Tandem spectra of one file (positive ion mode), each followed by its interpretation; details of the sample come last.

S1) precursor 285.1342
110.0714,14.7 "C5H8N3+ (C10H9NO2 lost)"
120.0809,3.3 "C8H10N+ (C7H7N3O2 lost)"
164.9847,3.2
166.0613,9.9 "C7H8N3O2+ (C8H9N lost)"
212.1185,11.1 "C13H14N3+ (C2H3NO2 lost)"
213.9327,3.0
214.9405,1.9
238.0535,5.1
239.0574,1.9
244.9512,18.5
257.1399,12.6 "C14H17N4O+ (CO lost)"
268.0830,1.8
268.1084,7.1 "C15H14N3O2+ (NH3 lost)"
285.1347,100.0 "precursor"
Assignment: The ion is C15H17N4O2+. Class: Carboxylic acids and derivatives. Retention time: 0.8 min.

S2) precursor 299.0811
103.0214,5.0 "C4H7OS+ (C7H8N4O3 lost)"
115.0391,2.2
116.0708,1.9
137.0460,16.8 "C5H5N4O+ (C6H10O3S lost)"
145.0320,80.5 "C6H9O2S+ (C5H6N4O2 lost)"
146.0354,2.4
156.1385,1.7
163.0426,100.0 "C6H11O3S+ (C5H4N4O lost)"
164.0462,3.1
167.1546,6.3
168.0771,2.2
195.1496,5.0
201.1233,2.0
223.1445,4.0
Assignment: [M+H]+ of C11H14N4O4S; a weak lead is 5'-Methylthioinosine, CSCC1OC(n2cnc3c(=O)[nH]cnc32)C(O)C1O or something close to it. Retention time: 1.4 min.
Chance of each structure for C11H14N4O4S [M+H]+: 5'-Methylthioinosine, CSCC1OC(n2cnc3c(=O)[nH]cnc32)C(O)C1O, p=26%; CSC1OC(Cn2cnc3c(=O)[nH]cnc32)C(O)C1O, p=4%; CSC1C(O)C(CO)OC1n1cnc2c(=O)[nH]cnc21, p=3%; something else, p=67%

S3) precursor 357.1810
128.1071,13.2 "C7H14NO+"
129.1024,5.3 "C6H13N2O+"
130.0500,5.1 "C5H8NO3+"
147.0765,8.9 "C5H11N2O3+"
183.1131,2.8 "C9H15N2O2+ (C11H10O2 lost)"
209.0924,4.8 "C10H13N2O3+ (C10H12O lost)"
211.1080,16.1 "C10H15N2O3+ (C10H10O lost)"
226.1188,6.8
228.1347,2.9
230.0815,13.4 "C13H12NO3+ (C7H13NO lost)"
232.0060,4.2
244.1295,4.4
340.1872,3.4
357.1814,100.0 "precursor"
Assignment: Tentative composition C20H25N2O4+. Retention time: 0.9 min.

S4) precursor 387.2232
110.0966,27.6 "C7H12N+"
116.0706,18.9 "C5H10NO2+"
127.1231,18.9 "C7H15N2+"
155.1180,52.2 "C8H15N2O+"
167.0817,13.4 "C8H11N2O2+"
195.1129,10.9 "C10H15N2O2+ (C7H16N2O4 lost)"
212.1395,11.5 "C10H18N3O2+ (C7H13NO4 lost)"
213.1234,12.9 "C10H17N2O3+ (C7H14N2O3 lost)"
215.1394,12.7 "C10H19N2O3+ (C7H12N2O3 lost)"
230.1501,17.6 "C10H20N3O3+ (C7H11NO3 lost)"
326.2076,63.5 "C16H28N3O4+ (CH3NO2 lost)"
327.2111,10.3
343.2343,100.0 "C16H31N4O4+ (CO2 lost)"
387.2263,37.9 "precursor"
Assignment: Ion C17H31N4O6+, likely [M+H]+ of C17H30N4O6; structure open. A better scan would help confirm this. Retention time: 1.0 min.

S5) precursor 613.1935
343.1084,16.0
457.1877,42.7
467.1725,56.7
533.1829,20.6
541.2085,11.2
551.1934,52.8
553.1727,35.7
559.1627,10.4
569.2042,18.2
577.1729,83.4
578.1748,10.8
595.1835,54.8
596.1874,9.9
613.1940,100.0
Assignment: Formula candidates: C29H33ClF3N2O7+, score 0.50. Precursor loses H2O to 595.1835, 2 H2O to 577.1729, CO2 to 569.2042, C2H4O2 to 553.1727. Retention time: 0.6 min.

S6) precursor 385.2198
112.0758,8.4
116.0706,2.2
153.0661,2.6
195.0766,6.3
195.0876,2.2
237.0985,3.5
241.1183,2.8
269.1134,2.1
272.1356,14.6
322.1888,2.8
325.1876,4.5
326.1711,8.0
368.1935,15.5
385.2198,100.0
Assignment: Formula candidates: C16H29N6O5+, score 0.82. Top candidate: [M+H]+ of C16H28N6O5. If C16H29N6O5+: fragments: 368.1935 C16H26N5O5+, 326.1711 C15H24N3O5+, 325.1876 C15H25N4O4+, 272.1356 C10H18N5O4+, 269.1134 C12H17N2O5+, 241.1183 C11H17N2O4+, 237.0985 C10H13N4O3+, 195.0876 C8H11N4O2+, 195.0766 C9H11N2O3+, 153.0661 C7H9N2O2+, 116.0706 C5H10NO2+, 112.0758 C6H10NO+. Precursor loses NH3 to 368.1935. Retention time: 1.3 min.

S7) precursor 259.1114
116.0529,5.8 "C5H10NS+ (C6H9NO3 lost)"
121.0649,10.9 "C8H9O+ (C3H10N2O2S lost)"
129.1023,5.6 "C6H13N2O+ (C5H6O2S lost)"
130.0500,5.5 "C5H8NO3+ (C6H11NS lost)"
154.9418,5.3
156.1021,27.7 "C8H14NO2+ (C3H5NOS lost)"
162.0585,20.3 "C6H12NO2S+ (C5H7NO lost)"
172.9524,11.0
175.1191,5.0
195.9683,6.3
202.1074,13.4
211.1078,9.1 "C10H15N2O3+ (CH4S lost)"
214.1439,6.6
259.1113,100.0 "precursor"
Assignment: Tentative composition C11H19N2O3S+. This spectrum alone may not be enough to confirm it. Retention time: 0.7 min.
Chance of each structure for C11H18N2O3S [M+H]+: COC(=O)CCCCC1SCC2NC(=O)NC21, p=33%; something else, p=67%

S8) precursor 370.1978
116.0707,28.1 "C5H10NO2+"
167.1545,100.0 "C10H19N2+"
173.0923,11.9 "C7H13N2O3+ (C10H15NO3 lost)"
195.1494,83.3 "C11H19N2O+ (C6H9NO5 lost)"
197.0922,16.4 "C9H13N2O3+ (C8H15NO3 lost)"
223.1444,94.0 "C12H19N2O2+ (C5H9NO4 lost)"
224.1479,7.5
249.0060,7.0
266.9717,11.5
273.1448,35.4 "C12H21N2O5+ (C5H7NO lost)"
284.9825,7.7
286.9615,9.1
297.1238,11.3
370.1978,45.3 "precursor"
Assignment: Ion C17H28N3O6+, likely [M+H]+ of C17H27N3O6; structure open. Retention time: 1.4 min.

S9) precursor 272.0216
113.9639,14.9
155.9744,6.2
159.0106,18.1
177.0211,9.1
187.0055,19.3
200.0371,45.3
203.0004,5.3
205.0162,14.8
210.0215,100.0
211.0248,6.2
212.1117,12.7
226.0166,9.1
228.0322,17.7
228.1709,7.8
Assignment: Probably not a sample metabolite as such: iron adduct ion, FeC9H14NO5+. Retention time: 1.4 min.

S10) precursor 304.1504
127.0503,34.6 "C5H7N2O2+ (C7H15NO4 lost)"
132.1020,88.0 "C6H14NO2+ (C6H8N2O4 lost)"
143.1180,30.1 "C7H15N2O+ (C5H7NO5 lost)"
145.0609,56.8 "C5H9N2O3+ (C7H13NO3 lost)"
171.1130,7.0 "C8H15N2O2+ (C4H7NO4 lost)"
173.0559,60.9 "C6H9N2O4+ (C6H13NO2 lost)"
187.1443,11.3 "C9H19N2O2+ (C3H3NO4 lost)"
189.1235,31.7 "C8H17N2O3+ (C4H5NO3 lost)"
217.1339,7.1
240.1345,87.4 "C11H18N3O3+ (CH2O2 + H2O lost)"
244.1448,8.4
245.1287,100.0
246.1323,8.5
287.1506,30.6
Assignment: Ion C12H22N3O6+, likely [M+H]+ of C12H21N3O6; structure open. Retention time: 1.0 min.

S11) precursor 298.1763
116.0708,7.6 "C5H10NO2+ (C9H14N2O2 lost)"
167.0454,3.8
167.1545,100.0 "C10H19N2+ (C4H5NO4 lost)"
168.1576,5.1
183.1129,3.9
195.1494,66.3 "C11H19N2O+ (C3H5NO3 lost)"
196.1528,4.3
199.1080,10.1 "C9H15N2O3+ (C5H9NO lost)"
201.1234,37.3 "C9H17N2O3+ (C5H7NO lost)"
211.1444,6.1 "C11H19N2O2+ (C3H5NO2 lost)"
223.1443,65.4 "C12H19N2O2+ (C2H5NO2 lost)"
224.1477,3.8
252.1343,4.3 "C12H18N3O3+ (C2H6O lost)"
298.1764,48.8 "precursor"
Assignment: Tentative composition C14H24N3O4+. Retention time: 0.9 min.

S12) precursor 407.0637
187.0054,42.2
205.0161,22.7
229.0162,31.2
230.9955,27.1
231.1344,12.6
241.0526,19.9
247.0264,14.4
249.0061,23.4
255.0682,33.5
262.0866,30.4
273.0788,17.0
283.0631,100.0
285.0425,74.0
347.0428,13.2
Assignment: Probably not a sample metabolite as such: iron adduct ion, FeC14H23O10+. Retention time: 1.4 min.

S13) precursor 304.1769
132.1020,2.8 "C6H14NO2+ (C9H8N4 lost)"
145.0608,1.4
173.0558,2.0
187.1442,1.4
216.1498,1.5
217.1338,4.1 "C13H17N2O+ (C2H5N3O lost)"
240.1344,2.6
244.1447,4.8 "C14H18N3O+ (CH4N2O lost)"
245.1286,53.7 "C14H17N2O2+ (CH5N3 lost)"
246.1321,4.0
262.1551,1.4
287.1504,17.1 "C15H19N4O2+ (NH3 lost)"
288.1539,1.4
304.1770,100.0 "precursor"
Assignment: [M+H]+ of C15H21N5O2; a weak lead is N=C(N)NCCCC1NC(=O)C(Cc2ccccc2)NC1=O or something close to it. Class: Carboxylic acids and derivatives. Retention time: 0.9 min.
Chance of each structure for C15H21N5O2 [M+H]+: N=C(N)NCCCC1NC(=O)C(Cc2ccccc2)NC1=O, p=64%; something else, p=36%

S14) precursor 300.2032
112.0507,5.8 "C4H6N3O+ (C9H20N2O2 lost)"
126.0663,21.4 "C5H8N3O+ (C8H18N2O2 lost)"
154.0865,8.5 "C8H12NO2+ (C5H14N4O lost)"
170.0927,6.1 "C7H12N3O2+ (C6H14N2O lost)"
175.1191,5.3 "C6H15N4O2+ (C7H11NO lost)"
195.1131,5.3 "C10H15N2O2+ (C3H11N3O lost)"
241.1186,7.3
241.1547,5.3 "C12H21N2O3+ (CH5N3 lost)"
253.1662,8.3 "C12H21N4O2+ (CH5NO lost)"
254.0486,5.7
259.1116,13.7
265.1186,10.8
283.1774,7.7 "C13H23N4O3+ (NH3 lost)"
300.2036,100.0 "precursor"
Assignment: Tentative composition C13H26N5O3+. This ion alone may not settle the call. Retention time: 0.7 min.

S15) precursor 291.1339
112.0758,6.5 "C6H10NO+ (C9H9NO3 lost)"
116.0707,3.8 "C5H10NO2+ (C10H9NO2 lost)"
128.0707,8.2 "C6H10NO2+ (C9H9NO2 lost)"
130.0865,3.9 "C6H12NO2+ (C9H7NO2 lost)"
148.0759,7.6 "C9H10NO+ (C6H9NO3 lost)"
160.0759,6.3 "C10H10NO+ (C5H9NO3 lost)"
173.1286,4.0
175.0867,4.5 "C10H11N2O+ (C5H8O3 lost)"
181.0973,3.8 "C9H13N2O2+ (C6H6O2 lost)"
194.0813,14.3 "C10H12NO3+ (C5H7NO lost)"
221.0923,6.3 "C11H13N2O3+ (C4H6O lost)"
245.0924,16.0 "C13H13N2O3+ (C2H6O lost)"
250.1165,6.3
291.1341,100.0 "precursor"
Assignment: Ion C15H19N2O4+, likely [M+H]+ of C15H18N2O4; structure open. A better scan would help confirm this. Retention time: 0.7 min.
Chance of each structure for C15H18N2O4 [M+H]+: 2-(butanoylamino)-3-(5-hydroxy-1H-indol-3-yl)propanoic acid, CCCC(=O)NC(Cc1c[nH]c2ccc(O)cc12)C(=O)O, p=23%; something else, p=77%

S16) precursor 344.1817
102.0551,2.2
116.0707,2.1
117.0547,1.9
148.0605,6.7 "C5H10NO4+ (C10H16N2O2 lost)"
169.1337,100.0 "C9H17N2O+ (C6H9NO5 lost)"
170.1370,4.9
197.0924,4.8 "C9H13N2O3+ (C6H13NO3 lost)"
197.1286,49.8 "C10H17N2O2+ (C5H9NO4 lost)"
198.1321,2.7
215.1392,2.0
227.1029,1.8
247.1291,16.7 "C10H19N2O5+ (C5H7NO lost)"
300.2033,2.4
344.1815,11.3 "precursor"
Assignment: [M+H]+ of C15H25N3O6; a weak lead is Pro-Val-Glu, CC(C)C(NC(=O)C1CCCN1)C(=O)NC(CCC(=O)O)C(=O)O or something close to it. Retention time: 0.6 min.

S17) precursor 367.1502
120.0808,11.8 "C8H10N+"
144.0811,16.4 "C10H10N+"
156.0813,12.5 "C11H10N+"
188.0707,43.8 "C11H10NO2+ (C6H13NO5 lost)"
202.0864,16.5 "C12H12NO2+ (C5H11NO5 lost)"
218.0663,12.6 "C8H12NO6+ (C9H11NO lost)"
229.0975,100.0 "C13H13N2O2+ (C4H10O5 lost)"
235.0829,30.3
235.1080,27.0 "C12H15N2O3+ (C5H8O4 lost)"
258.1128,24.6 "C15H16NO3+ (C2H7NO4 lost)"
276.1231,25.3 "C15H18NO4+ (C2H5NO3 lost)"
331.1294,20.8 "C17H19N2O5+ (2 H2O lost)"
332.1132,59.6 "C17H18NO6+ (H2O + NH3 lost)"
349.1399,37.4 "C17H21N2O6+ (H2O lost)"
Assignment: Likely 1-beta-D-Glucopyranosyl-L-tryptophan, NC(Cc1cn(C2OC(CO)C(O)C(O)C2O)c2ccccc12)C(=O)O or a close isomer (C17H22N2O7, [M+H]+). Retention time: 0.9 min.
Chance of each structure for C17H22N2O7 [M+H]+: Tryptophan 2-C-mannoside, NC(Cc1c(C2OC(CO)C(O)C(O)C2O)[nH]c2ccccc12)C(=O)O, p=30%; 1-beta-D-Glucopyranosyl-L-tryptophan, NC(Cc1cn(C2OC(CO)C(O)C(O)C2O)c2ccccc12)C(=O)O, p=22%; O=C(O)C1Cc2c([nH]c3ccccc23)C(C(O)C(O)C(O)C(O)CO)N1, p=3%; something else, p=45%

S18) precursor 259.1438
116.0707,27.1 "C5H10NO2+ (C10H9N lost)"
120.0809,13.2 "C8H10N+ (C7H9NO2 lost)"
121.0649,9.0 "C8H9O+ (C7H10N2O lost)"
129.1023,8.6 "C6H13N2O+ (C9H6O lost)"
156.1021,28.9 "C8H14NO2+ (C7H5N lost)"
162.0585,18.4
172.9524,11.1
173.1285,10.4
175.0868,15.6 "C10H11N2O+ (C5H8O lost)"
195.0766,11.7
203.0816,9.3 "C11H11N2O2+ (C4H8 lost)"
211.1079,8.9
231.1494,17.4 "C14H19N2O+ (CO lost)"
259.1439,100.0 "precursor"
Assignment: Tentative composition C15H19N2O2+. This ion alone may not settle the call. Retention time: 0.6 min.

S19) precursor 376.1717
102.0550,2.5
116.0707,2.9
129.1023,3.3
130.0500,5.7 "C5H8NO3+"
148.0606,24.6 "C5H10NO4+"
155.1181,3.2
183.1130,5.8 "C9H15N2O2+ (C6H11NO6 lost)"
201.1235,100.0 "C9H17N2O3+ (C6H9NO5 lost)"
202.1269,6.2
215.1393,3.1
216.1235,2.4
229.1186,15.4 "C10H17N2O4+ (C5H9NO4 lost)"
293.1499,10.2
341.1710,12.7
Assignment: [M+H]+ of C15H25N3O8; a weak lead is Asp-Leu-Glu, CC(C)CC(NC(=O)C(N)CC(=O)O)C(=O)NC(CCC(=O)O)C(=O)O or something close to it. Retention time: 0.7 min.
Chance of each structure for C15H25N3O8 [M+H]+: Asp-Ile-Glu, CCC(C)C(NC(=O)C(N)CC(=O)O)C(=O)NC(CCC(=O)O)C(=O)O, p=11%; Asp-Leu-Glu, CC(C)CC(NC(=O)C(N)CC(=O)O)C(=O)NC(CCC(=O)O)C(=O)O, p=9%; CC(C)CC(NC(=O)CC(N)C(=O)O)C(=O)NC(CCC(=O)O)C(=O)O (in silico), p=4%; something else, p=76%

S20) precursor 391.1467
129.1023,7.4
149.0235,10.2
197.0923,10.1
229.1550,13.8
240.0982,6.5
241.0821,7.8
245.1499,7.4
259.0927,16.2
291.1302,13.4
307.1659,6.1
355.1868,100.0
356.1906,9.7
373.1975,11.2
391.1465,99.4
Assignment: Low-mass fragments fit 129.1023 C6H13N2O+. Retention time: 0.7 min.

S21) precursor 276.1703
112.0758,3.9
120.0809,4.6 "C8H10N+ (C7H12N2O2 lost)"
129.1023,6.6 "C6H13N2O+ (C9H9NO lost)"
138.0551,6.5 "C7H8NO2+ (C8H14N2 lost)"
173.1286,7.4 "C8H17N2O2+ (C7H5N lost)"
175.0868,4.9 "C10H11N2O+ (C5H11NO lost)"
193.9302,15.4
203.0815,4.4 "C11H11N2O2+ (C4H11N lost)"
211.9409,11.6
231.1496,9.3 "C14H19N2O+ (CH3NO lost)"
241.0819,4.6
259.1444,100.0 "C15H19N2O2+ (NH3 lost)"
260.1479,10.0
276.1710,64.1 "precursor"
Assignment: Tentative composition C15H22N3O2+. Retention time: 0.7 min.
Chance of each structure for C15H21N3O2 [M+H]+: 3-(4-aminobutyl)-6-benzylpiperazine-2,5-dione, NCCCCC1NC(=O)C(Cc2ccccc2)NC1=O, p=28%; something else, p=72%

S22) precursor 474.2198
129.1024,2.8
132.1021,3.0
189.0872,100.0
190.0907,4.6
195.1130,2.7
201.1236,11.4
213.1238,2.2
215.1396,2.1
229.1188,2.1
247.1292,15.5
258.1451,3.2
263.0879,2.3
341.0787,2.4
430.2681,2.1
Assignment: Unassigned. Retention time: 0.7 min.

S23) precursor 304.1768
100.0758,0.8
129.1023,0.9
146.0813,1.5
216.1501,1.0
217.1339,4.1 "C13H17N2O+ (C2H5N3O lost)"
244.0277,0.8
244.1448,6.5 "C14H18N3O+ (CH4N2O lost)"
245.1287,46.8 "C14H17N2O2+ (CH5N3 lost)"
246.1322,3.6
262.1551,1.1
270.1242,0.8
287.1505,17.2 "C15H19N4O2+ (NH3 lost)"
288.1542,1.4
304.1771,100.0 "precursor"
Assignment: [M+H]+ of C15H21N5O2; a weak lead is N=C(N)NCCCC1NC(=O)C(Cc2ccccc2)NC1=O or something close to it. Retention time: 1.3 min.
Chance of each structure for C15H21N5O2 [M+H]+: N=C(N)NCCCC1NC(=O)C(Cc2ccccc2)NC1=O, p=66%; something else, p=34%

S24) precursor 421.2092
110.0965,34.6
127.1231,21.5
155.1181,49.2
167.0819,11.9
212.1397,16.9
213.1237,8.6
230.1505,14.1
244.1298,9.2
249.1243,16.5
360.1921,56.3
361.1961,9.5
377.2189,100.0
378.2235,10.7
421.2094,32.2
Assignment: Precursor loses CO2 to 377.2189. Low-mass fragments fit 167.0819 C8H11N2O2+, 155.1181 C8H15N2O+, 127.1231 C7H15N2+, 110.0965 C7H12N+. Retention time: 1.4 min.

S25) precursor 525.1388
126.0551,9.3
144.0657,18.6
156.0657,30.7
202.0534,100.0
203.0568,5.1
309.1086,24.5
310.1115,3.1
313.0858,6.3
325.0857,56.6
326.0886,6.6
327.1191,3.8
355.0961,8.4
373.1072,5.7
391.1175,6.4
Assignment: Low-mass fragments fit 156.0657 C7H10NO3+, 144.0657 C6H10NO3+, 126.0551 C6H8NO2+. Retention time: 1.4 min.

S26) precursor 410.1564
120.0809,19.5 "C8H10N+"
130.0500,4.3 "C5H8NO3+"
148.0606,17.6 "C5H10NO4+"
217.0975,4.3 "C12H13N2O2+ (C6H11NO6 lost)"
218.0817,4.3 "C12H12NO3+ (C6H12N2O5 lost)"
234.1240,24.8 "C12H16N3O2+ (C6H8O6 lost)"
235.1080,100.0 "C12H15N2O3+ (C6H9NO5 lost)"
236.1115,7.2
245.0923,4.2 "C13H13N2O3+ (C5H11NO5 lost)"
249.1714,18.5
253.1299,8.2
263.1029,10.1 "C13H15N2O4+ (C5H9NO4 lost)"
277.1665,4.7
366.2145,3.4
Assignment: Tentative composition C18H24N3O8+. Retention time: 1.3 min.

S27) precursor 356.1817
116.0708,9.3 "C5H10NO2+"
129.1024,15.1 "C6H13N2O+"
130.0864,16.5 "C6H12NO2+"
178.0726,14.4
183.1130,51.4 "C9H15N2O2+ (C7H11NO4 lost)"
195.1131,12.2 "C10H15N2O2+ (C6H11NO4 lost)"
211.1080,30.5 "C10H15N2O3+ (C6H11NO3 lost)"
224.0781,100.0
239.1030,58.5 "C11H15N2O4+ (C5H11NO2 lost)"
241.1185,11.7 "C11H17N2O4+ (C5H9NO2 lost)"
259.1292,46.6 "C11H19N2O5+ (C5H7NO lost)"
289.0484,15.2
315.0644,9.4
356.1818,42.9 "precursor"
Assignment: Ion C16H26N3O6+, likely [M+H]+ of C16H25N3O6; structure open. Retention time: 0.7 min.

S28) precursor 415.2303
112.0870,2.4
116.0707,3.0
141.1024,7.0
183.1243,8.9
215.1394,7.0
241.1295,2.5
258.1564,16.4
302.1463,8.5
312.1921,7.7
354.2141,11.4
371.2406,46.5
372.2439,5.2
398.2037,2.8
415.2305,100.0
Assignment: Formula candidates: C17H31N6O6+, score 0.78. Top candidate: [M+H]+ of C17H30N6O6. If C17H31N6O6+: main product ions: 398.2037 C17H28N5O6+, 371.2406 C16H31N6O4+, 354.2141 C16H28N5O4+, 312.1921 C15H26N3O4+, 302.1463 C11H20N5O5+, 258.1564 C10H20N5O3+, 241.1295 C10H17N4O3+, 215.1394 C10H19N2O3+, 183.1243 C8H15N4O+, 141.1024 C7H13N2O+, 116.0707 C5H10NO2+, 112.0870 C5H10N3+. Precursor loses CO2 to 371.2406. Retention time: 1.4 min.

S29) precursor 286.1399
116.0707,3.1
127.0867,2.6
128.0708,2.9
141.1024,12.8 "C7H13N2O+ (C5H7NO4 lost)"
169.0974,15.6 "C8H13N2O2+ (C4H7NO3 lost)"
173.0923,5.3 "C7H13N2O3+ (C5H7NO2 lost)"
174.0878,2.4
197.0923,4.3 "C9H13N2O3+ (C3H7NO2 lost)"
211.1080,100.0 "C10H15N2O3+ (C2H5NO2 lost)"
212.1114,5.6
227.1395,2.5
244.9512,9.8
268.0965,2.1
286.1389,3.5 "precursor"
Assignment: Ion C12H20N3O5+, likely [M+H]+ of C12H19N3O5; structure open. Retention time: 1.0 min.

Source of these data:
Source: Flavobacterium sp. GV069
Instrument: Q Exactive
Strain: Flavobacterium sp. GV069
Material: culture supernatant
Medium: R2A
Method: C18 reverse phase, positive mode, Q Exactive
Extract: methanol-water (1:1)
Dataset: Populus trees 153 microbial isolates
